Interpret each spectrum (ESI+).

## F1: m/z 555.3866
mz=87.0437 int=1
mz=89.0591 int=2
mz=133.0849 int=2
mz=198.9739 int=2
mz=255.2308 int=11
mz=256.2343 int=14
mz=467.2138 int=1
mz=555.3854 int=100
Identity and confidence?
Ion formula C29H56NaO8+; adduct and structure open. Another ion of the same compound would help confirm this. Observed at 10.3 min.

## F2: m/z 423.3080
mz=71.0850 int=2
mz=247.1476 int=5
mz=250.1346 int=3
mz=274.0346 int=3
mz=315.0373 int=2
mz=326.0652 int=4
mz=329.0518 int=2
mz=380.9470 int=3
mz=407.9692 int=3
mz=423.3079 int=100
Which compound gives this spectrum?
Fragments with one fitting formula: 71.0850 C5H11+. Observed at 10.4 min.

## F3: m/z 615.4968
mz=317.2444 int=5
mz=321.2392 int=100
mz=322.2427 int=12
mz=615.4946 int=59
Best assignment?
Tentative composition C37H68NaO5+. (p = 0.57). Observed at 12.9 min.
Annotated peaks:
317.2444 C19H34NaO2+
321.2392 C18H34NaO3+
615.4946 C37H68NaO5+ precursor

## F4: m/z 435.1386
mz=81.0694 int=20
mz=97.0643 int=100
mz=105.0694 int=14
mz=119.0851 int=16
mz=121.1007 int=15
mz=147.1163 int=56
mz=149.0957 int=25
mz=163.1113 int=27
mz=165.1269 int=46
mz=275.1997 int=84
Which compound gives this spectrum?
Fragments with one fitting formula: 165.1269 C11H17O+, 163.1113 C11H15O+, 149.0957 C10H13O+, 147.1163 C11H15+, 121.1007 C9H13+, 119.0851 C9H11+, 105.0694 C8H9+, 97.0643 C6H9O+, 81.0694 C6H9+. Observed at 10.6 min.

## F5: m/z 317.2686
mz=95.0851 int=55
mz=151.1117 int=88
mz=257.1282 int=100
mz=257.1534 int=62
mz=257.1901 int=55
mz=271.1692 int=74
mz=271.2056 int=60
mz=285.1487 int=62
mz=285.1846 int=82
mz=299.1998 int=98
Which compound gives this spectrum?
Tentative composition C18H37O4+. Observed at 10.0 min.

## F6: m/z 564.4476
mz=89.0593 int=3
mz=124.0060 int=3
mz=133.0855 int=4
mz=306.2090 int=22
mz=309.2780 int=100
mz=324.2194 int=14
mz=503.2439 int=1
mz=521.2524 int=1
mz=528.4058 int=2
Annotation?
Tentative composition C30H62NO8+. Another ion of the same compound would help confirm this. (p = 0.63). Observed at 10.9 min.
Annotated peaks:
309.2780 C20H37O2+

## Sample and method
Source given for the study: environmental samples
MS platform: LTQ Orbitrap Elite
Preparation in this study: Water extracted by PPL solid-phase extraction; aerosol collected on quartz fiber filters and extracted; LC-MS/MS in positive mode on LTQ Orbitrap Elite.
Sample metadata: site: Imperial Beach; method: LC-MS/MS positive mode, LTQ Orbitrap Elite; material: seawater or river water; extract: PPL solid-phase extraction; latitude and longitude as deposited: 32.58 N, 117.14 W; setting: pier ocean water
Study: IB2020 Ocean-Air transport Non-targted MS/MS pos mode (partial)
